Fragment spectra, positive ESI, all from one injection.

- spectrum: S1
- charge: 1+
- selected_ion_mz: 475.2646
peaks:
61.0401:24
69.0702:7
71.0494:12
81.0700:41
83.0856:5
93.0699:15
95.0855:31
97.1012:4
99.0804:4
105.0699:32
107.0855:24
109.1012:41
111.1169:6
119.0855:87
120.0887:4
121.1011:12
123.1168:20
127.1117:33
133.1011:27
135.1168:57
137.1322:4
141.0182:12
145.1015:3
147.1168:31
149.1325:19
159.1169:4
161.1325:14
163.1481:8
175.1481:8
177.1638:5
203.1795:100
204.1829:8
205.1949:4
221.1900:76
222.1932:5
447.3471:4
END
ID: Candidate ion formulas, none certain: C22H39N2O9+ 0.61. Assuming C22H39N2O9+: main product ions: 221.1900 C15H25O+, 205.1949 C15H25+, 203.1795 C15H23+, 177.1638 C13H21+, 175.1481 C13H19+, 163.1481 C12H19+, 161.1325 C12H17+, 159.1169 C12H15+, 149.1325 C11H17+, 147.1168 C11H15+, 141.0182 C6H5O4+, 135.1168 C10H15+, 133.1011 C10H13+, 127.1117 C8H15O+, 123.1168 C9H15+, 121.1011 C9H13+, 119.0855 C9H11+, 111.1169 C8H15+, 109.1012 C8H13+, 107.0855 C8H11+, 105.0699 C8H9+, 99.0804 C6H11O+, 97.1012 C7H13+, 95.0855 C7H11+, 93.0699 C7H9+, 83.0856 C6H11+, 81.0700 C6H9+, 71.0494 C4H7O+, 69.0702 C5H9+. Retention time: 3.7 min.

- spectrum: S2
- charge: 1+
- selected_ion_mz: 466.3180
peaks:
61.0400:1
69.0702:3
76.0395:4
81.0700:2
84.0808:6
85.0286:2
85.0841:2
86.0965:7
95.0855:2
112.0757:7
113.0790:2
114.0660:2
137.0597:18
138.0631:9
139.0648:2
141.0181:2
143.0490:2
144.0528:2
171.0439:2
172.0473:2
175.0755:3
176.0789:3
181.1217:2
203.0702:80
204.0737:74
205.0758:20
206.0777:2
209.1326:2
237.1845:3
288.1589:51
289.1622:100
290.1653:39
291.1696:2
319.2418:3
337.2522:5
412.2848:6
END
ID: Tentative composition C26H44NO6+. A better scan would help confirm this. Retention time: 3.7 min.

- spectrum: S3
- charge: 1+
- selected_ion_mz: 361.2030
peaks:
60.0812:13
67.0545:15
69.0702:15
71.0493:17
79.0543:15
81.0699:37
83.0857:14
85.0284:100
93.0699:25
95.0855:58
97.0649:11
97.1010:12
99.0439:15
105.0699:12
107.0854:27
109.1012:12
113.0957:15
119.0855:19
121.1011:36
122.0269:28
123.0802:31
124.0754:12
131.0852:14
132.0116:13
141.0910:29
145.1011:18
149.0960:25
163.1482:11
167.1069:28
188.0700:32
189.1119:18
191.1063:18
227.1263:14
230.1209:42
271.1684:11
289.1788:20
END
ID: Tentative composition C18H31O7+. What was isolated is the M+2 isotope of that ion. Retention time: 3.7 min.

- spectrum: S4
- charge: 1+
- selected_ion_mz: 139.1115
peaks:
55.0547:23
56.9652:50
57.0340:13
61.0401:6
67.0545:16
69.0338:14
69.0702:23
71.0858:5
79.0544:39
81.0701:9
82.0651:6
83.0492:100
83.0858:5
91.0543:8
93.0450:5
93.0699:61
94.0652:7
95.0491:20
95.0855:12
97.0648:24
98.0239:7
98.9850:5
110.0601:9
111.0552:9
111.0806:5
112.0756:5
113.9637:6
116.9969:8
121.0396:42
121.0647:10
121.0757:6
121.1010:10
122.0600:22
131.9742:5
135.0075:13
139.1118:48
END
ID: C9H15O+; most likely C9H14O as [M+H]+. No structure assigned. Retention time: 3.7 min.
Structure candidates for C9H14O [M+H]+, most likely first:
  2,4-Nonadienal, CCCCC=CC=CC=O: 0.42
  2-pentylfuran, CCCCCc1ccco1: 0.09
  other: 0.49
Fragment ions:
  139.1118: C9H15O+ (precursor)
  121.1010: C9H13+ (H2O lost)
  111.0806: C7H11O+ (C2H4 lost)
  97.0648: C6H9O+ (C3H6 lost)
  95.0855: C7H11+ (C2H4O lost)
  95.0491: C6H7O+ (C3H8 lost)
  93.0699: C7H9+ (C2H6O lost)
  91.0543: C7H7+ (C2H8O lost)
  83.0858: C6H11+ (C3H4O lost)
  83.0492: C5H7O+ (C4H8 lost)
  81.0701: C6H9+ (C3H6O lost)
  79.0544: C6H7+ (C3H8O lost)
  71.0858: C5H11+ (C4H4O lost)
  69.0702: C5H9+ (C4H6O lost)
  69.0338: C4H5O+ (C5H10 lost)
  67.0545: C5H7+ (C4H8O lost)
  57.0340: C3H5O+ (C6H10 lost)
  55.0547: C4H7+ (C5H8O lost)

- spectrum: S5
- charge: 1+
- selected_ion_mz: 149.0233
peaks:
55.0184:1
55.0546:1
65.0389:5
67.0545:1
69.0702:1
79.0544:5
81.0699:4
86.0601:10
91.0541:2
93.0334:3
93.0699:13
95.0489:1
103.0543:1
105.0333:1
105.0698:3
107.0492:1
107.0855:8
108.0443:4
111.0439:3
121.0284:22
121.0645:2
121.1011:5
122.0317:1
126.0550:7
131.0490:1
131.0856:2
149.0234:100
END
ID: Ion formula C8H5O3+; adduct and structure open. Possibly formed in the source. Retention time: 3.8 min.

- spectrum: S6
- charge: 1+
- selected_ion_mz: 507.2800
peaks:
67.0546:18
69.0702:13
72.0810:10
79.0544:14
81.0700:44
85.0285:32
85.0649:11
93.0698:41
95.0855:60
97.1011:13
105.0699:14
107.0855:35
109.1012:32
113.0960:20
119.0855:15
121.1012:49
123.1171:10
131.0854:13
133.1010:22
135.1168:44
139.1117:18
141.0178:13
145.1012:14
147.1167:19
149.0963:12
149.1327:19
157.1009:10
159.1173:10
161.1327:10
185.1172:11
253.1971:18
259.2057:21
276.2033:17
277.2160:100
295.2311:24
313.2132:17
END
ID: C24H43O11+; most likely C24H42O11 as [M+H]+. No structure assigned. Retention time: 3.8 min.
Fragment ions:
  277.2160: C18H29O2+
  259.2057: C18H27O+
  185.1172: C10H17O3+
  161.1327: C12H17+
  159.1173: C12H15+
  157.1009: C12H13+
  149.1327: C11H17+
  149.0963: C10H13O+
  147.1167: C11H15+
  145.1012: C11H13+
  141.0178: C6H5O4+
  139.1117: C9H15O+
  135.1168: C10H15+
  133.1010: C10H13+
  131.0854: C10H11+
  123.1171: C9H15+
  121.1012: C9H13+
  119.0855: C9H11+
  113.0960: C7H13O+
  109.1012: C8H13+
  107.0855: C8H11+
  105.0699: C8H9+
  97.1011: C7H13+
  95.0855: C7H11+
  93.0698: C7H9+
  85.0649: C5H9O+
  85.0285: C4H5O2+
  81.0700: C6H9+
  79.0544: C6H7+
  69.0702: C5H9+
  67.0546: C5H7+

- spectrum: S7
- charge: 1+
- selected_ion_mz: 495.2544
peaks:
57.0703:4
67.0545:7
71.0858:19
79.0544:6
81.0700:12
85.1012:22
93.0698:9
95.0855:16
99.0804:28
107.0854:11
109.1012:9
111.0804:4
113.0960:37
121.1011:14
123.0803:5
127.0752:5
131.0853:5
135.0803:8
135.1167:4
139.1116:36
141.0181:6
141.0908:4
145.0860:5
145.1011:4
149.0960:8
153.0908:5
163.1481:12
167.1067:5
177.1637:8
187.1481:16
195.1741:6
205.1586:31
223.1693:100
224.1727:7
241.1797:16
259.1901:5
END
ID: Small ions: 163.1481 C12H19+, 149.0960 C10H13O+, 139.1116 C9H15O+, 135.0803 C9H11O+, 121.1011 C9H13+, 113.0960 C7H13O+, 109.1012 C8H13+, 107.0854 C8H11+, 99.0804 C6H11O+, 95.0855 C7H11+, 93.0698 C7H9+, 85.1012 C6H13+, 81.0700 C6H9+, 79.0544 C6H7+, 71.0858 C5H11+, 67.0545 C5H7+. Retention time: 3.8 min.

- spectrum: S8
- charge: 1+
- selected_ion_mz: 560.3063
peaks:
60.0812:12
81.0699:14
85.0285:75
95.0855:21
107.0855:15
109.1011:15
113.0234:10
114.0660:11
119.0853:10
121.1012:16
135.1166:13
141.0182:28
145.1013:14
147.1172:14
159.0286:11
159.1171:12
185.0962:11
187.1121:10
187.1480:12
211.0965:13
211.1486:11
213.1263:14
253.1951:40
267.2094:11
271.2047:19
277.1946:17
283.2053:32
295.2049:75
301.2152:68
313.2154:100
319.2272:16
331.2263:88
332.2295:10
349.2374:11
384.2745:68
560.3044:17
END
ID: Ion formula C27H46NO11+; adduct and structure open. Retention time: 3.8 min.
Fragment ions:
  560.3044: C27H46NO11+ (precursor)
  384.2745: C21H38NO5+
  349.2374: C21H33O4+
  331.2263: C21H31O3+
  319.2272: C20H31O3+
  301.2152: C20H29O2+
  295.2049: C21H27O+
  283.2053: C20H27O+
  277.1946: C21H25+
  271.2047: C19H27O+
  253.1951: C19H25+
  211.1486: C16H19+
  211.0965: C11H15O4+
  187.1480: C14H19+
  187.1121: C13H15O+
  185.0962: C13H13O+
  159.1171: C12H15+
  159.0286: C6H7O5+
  147.1172: C11H15+
  145.1013: C11H13+
  141.0182: C6H5O4+
  135.1166: C10H15+
  121.1012: C9H13+
  119.0853: C9H11+
  113.0234: C5H5O3+
  109.1011: C8H13+
  107.0855: C8H11+
  95.0855: C7H11+
  85.0285: C4H5O2+
  81.0699: C6H9+

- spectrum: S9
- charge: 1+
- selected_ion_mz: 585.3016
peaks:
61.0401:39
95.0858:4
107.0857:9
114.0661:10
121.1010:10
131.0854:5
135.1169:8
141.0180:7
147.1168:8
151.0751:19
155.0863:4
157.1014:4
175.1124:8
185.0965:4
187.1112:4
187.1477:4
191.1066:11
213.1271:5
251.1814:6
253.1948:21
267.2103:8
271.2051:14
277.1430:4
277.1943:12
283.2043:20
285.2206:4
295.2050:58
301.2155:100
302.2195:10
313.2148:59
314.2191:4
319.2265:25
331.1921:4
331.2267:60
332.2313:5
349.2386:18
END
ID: Small ions: 147.1168 C11H15+, 135.1169 C10H15+, 121.1010 C9H13+, 114.0661 C4H8N3O+, 107.0857 C8H11+. Retention time: 3.8 min.

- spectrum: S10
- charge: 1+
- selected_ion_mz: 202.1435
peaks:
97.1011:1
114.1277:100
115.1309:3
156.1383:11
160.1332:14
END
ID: Likely N-Acetylaminooctanoic acid, CCCCCCC(NC(C)=O)C(=O)O (C10H19NO3, [M+H]+). Retention time: 3.8 min.
Structure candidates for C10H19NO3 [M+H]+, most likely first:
  N-Acetylaminooctanoic acid, CCCCCCC(NC(C)=O)C(=O)O: 0.73
  other: 0.27
Fragment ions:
  160.1332: C8H18NO2+ (C2H2O lost)
  156.1383: C9H18NO+ (CH2O2 lost)
  114.1277: C7H16N+ (C3H4O3 lost)

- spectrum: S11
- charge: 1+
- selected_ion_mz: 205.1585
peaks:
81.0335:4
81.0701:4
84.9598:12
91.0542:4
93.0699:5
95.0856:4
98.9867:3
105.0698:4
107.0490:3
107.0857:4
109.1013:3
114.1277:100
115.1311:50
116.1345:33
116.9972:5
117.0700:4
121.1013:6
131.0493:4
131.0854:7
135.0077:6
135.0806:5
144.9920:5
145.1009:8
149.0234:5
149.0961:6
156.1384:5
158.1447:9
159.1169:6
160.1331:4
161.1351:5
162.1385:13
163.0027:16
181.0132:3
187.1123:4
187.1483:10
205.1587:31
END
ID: Tentative composition C14H21O+. Much of the strong signal is not assigned to this ion. Retention time: 3.8 min.

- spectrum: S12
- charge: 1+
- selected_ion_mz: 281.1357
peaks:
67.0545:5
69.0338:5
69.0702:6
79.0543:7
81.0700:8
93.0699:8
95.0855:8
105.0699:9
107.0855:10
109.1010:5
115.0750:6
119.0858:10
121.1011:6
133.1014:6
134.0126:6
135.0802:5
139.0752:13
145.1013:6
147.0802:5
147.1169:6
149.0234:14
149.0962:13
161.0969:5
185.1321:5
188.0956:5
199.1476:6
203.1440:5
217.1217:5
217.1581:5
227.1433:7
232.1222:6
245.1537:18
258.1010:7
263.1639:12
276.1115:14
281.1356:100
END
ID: Ion formula C13H22NaO5+; adduct and structure open. Another ion of the same compound would help confirm this. Retention time: 3.8 min.
Fragment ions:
  281.1356: C13H22NaO5+ (precursor)
  161.0969: C11H13O+
  149.0962: C10H13O+
  147.1169: C11H15+
  147.0802: C10H11O+
  145.1013: C11H13+
  139.0752: C8H11O2+
  135.0802: C9H11O+
  133.1014: C10H13+
  121.1011: C9H13+
  119.0858: C9H11+
  115.0750: C6H11O2+
  109.1010: C8H13+
  107.0855: C8H11+
  105.0699: C8H9+
  95.0855: C7H11+
  93.0699: C7H9+
  81.0700: C6H9+
  79.0543: C6H7+
  69.0702: C5H9+
  69.0338: C4H5O+
  67.0545: C5H7+

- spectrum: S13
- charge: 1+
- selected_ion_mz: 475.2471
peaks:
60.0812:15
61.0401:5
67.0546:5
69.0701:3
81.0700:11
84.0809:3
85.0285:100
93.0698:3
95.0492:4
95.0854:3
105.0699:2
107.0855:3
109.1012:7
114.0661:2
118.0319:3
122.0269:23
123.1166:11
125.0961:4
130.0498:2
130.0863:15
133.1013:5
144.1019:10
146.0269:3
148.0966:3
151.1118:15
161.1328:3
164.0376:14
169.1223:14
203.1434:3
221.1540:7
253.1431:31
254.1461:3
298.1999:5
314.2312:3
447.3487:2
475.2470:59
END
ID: C22H39N2O7S+; most likely C22H38N2O7S as [M+H]+. No structure assigned. A better scan would help confirm this. Retention time: 3.8 min.
Structure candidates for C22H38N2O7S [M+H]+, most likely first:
  CCCCCC=CC(CC(=O)OC(CC(=O)[O-])C[N+](C)(C)C)SCC(NC(C)=O)C(=O)O (in silico): 0.11
  other: 0.89
Fragment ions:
  475.2470: C22H39N2O7S+ (precursor)
  253.1431: C14H21O4+
  221.1540: C14H21O2+
  169.1223: C10H17O2+
  164.0376: C5H10NO3S+
  151.1118: C10H15O+
  144.1019: C7H14NO2+
  133.1013: C10H13+
  130.0863: C6H12NO2+
  123.1166: C9H15+
  122.0269: C3H8NO2S+
  109.1012: C8H13+
  85.0285: C4H5O2+
  81.0700: C6H9+
  67.0546: C5H7+
  60.0812: C3H10N+

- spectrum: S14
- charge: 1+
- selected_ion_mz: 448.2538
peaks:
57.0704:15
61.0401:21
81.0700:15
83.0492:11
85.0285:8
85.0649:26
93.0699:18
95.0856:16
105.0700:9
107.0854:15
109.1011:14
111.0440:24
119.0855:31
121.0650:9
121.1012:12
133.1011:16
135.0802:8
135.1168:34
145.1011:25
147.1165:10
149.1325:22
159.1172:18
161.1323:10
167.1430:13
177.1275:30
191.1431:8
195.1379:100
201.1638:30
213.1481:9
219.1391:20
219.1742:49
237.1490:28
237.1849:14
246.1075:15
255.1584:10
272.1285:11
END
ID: Tentative composition C21H38NO9+. Retention time: 3.8 min.
Fragment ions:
  255.1584: C14H23O4+
  237.1849: C15H25O2+
  237.1490: C14H21O3+
  219.1742: C15H23O+
  213.1481: C12H21O3+
  201.1638: C15H21+
  195.1379: C12H19O2+
  191.1431: C13H19O+
  177.1275: C12H17O+
  167.1430: C11H19O+
  161.1323: C12H17+
  159.1172: C12H15+
  149.1325: C11H17+
  147.1165: C11H15+
  145.1011: C11H13+
  135.1168: C10H15+
  135.0802: C9H11O+
  133.1011: C10H13+
  121.1012: C9H13+
  121.0650: C8H9O+
  119.0855: C9H11+
  111.0440: C6H7O2+
  109.1011: C8H13+
  107.0854: C8H11+
  105.0700: C8H9+
  95.0856: C7H11+
  93.0699: C7H9+
  85.0649: C5H9O+
  85.0285: C4H5O2+
  83.0492: C5H7O+
  81.0700: C6H9+
  57.0704: C4H9+

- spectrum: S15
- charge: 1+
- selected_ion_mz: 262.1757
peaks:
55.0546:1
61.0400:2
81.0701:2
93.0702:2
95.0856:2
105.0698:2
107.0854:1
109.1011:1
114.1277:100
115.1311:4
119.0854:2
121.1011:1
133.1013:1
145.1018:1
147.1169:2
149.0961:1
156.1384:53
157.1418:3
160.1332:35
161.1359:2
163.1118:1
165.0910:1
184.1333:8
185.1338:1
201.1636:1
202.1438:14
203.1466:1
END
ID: Small ions: 160.1332 C8H18NO2+, 156.1384 C9H18NO+, 114.1277 C7H16N+. Candidate ion formulas, none certain: C11H24N3O4+ 0.46. Retention time: 3.8 min.

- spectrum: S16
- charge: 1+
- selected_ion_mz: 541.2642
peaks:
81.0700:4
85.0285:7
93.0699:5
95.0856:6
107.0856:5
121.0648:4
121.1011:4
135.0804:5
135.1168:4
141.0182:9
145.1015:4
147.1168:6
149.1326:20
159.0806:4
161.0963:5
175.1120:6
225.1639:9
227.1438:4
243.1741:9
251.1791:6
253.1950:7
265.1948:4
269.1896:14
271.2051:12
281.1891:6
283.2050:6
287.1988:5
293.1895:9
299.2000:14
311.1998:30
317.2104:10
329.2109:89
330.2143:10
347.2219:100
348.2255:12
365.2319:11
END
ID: Tentatively CC12CCC(OC3OC(C(=O)O)C(O)C(O)C3O)CC1CCC1C2C(=O)CC2(C)C1CCC2(O)C(=O)CO or a related isomer (C27H40O11, [M+H]+). Retention time: 3.8 min.
Structure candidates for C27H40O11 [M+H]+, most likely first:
  CC12CCC(OC3OC(C(=O)O)C(O)C(O)C3O)CC1CCC1C2C(=O)CC2(C)C1CCC2(O)C(=O)CO: 0.33
  CC12CCC(O)CC1CCC1C2C(=O)CC2(C)C1CCC2(O)C(=O)COC1OC(C(=O)O)C(O)C(O)C1O: 0.23
  other: 0.44
Fragment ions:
  365.2319: C21H33O5+
  347.2219: C21H31O4+
  329.2109: C21H29O3+
  317.2104: C20H29O3+
  311.1998: C21H27O2+
  299.2000: C20H27O2+
  293.1895: C21H25O+
  283.2050: C20H27O+
  281.1891: C20H25O+
  271.2051: C19H27O+
  269.1896: C19H25O+
  253.1950: C19H25+
  251.1791: C19H23+
  243.1741: C17H23O+
  225.1639: C17H21+
  175.1120: C12H15O+
  161.0963: C11H13O+
  149.1326: C11H17+
  147.1168: C11H15+
  141.0182: C6H5O4+
  135.1168: C10H15+
  135.0804: C9H11O+
  121.1011: C9H13+
  107.0856: C8H11+
  95.0856: C7H11+
  93.0699: C7H9+
  85.0285: C4H5O2+
  81.0700: C6H9+

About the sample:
Source: Homo sapiens
MS platform: Q Exactive
Study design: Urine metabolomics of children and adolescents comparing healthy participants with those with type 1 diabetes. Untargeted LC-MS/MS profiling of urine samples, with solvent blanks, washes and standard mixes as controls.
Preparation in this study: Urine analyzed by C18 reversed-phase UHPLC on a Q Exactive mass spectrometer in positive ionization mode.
Material: urine
Clinical group: type 1 diabetes
Method: C18 RP-UHPLC positive mode, Q Exactive
Data set: SEED Grants - - Urine
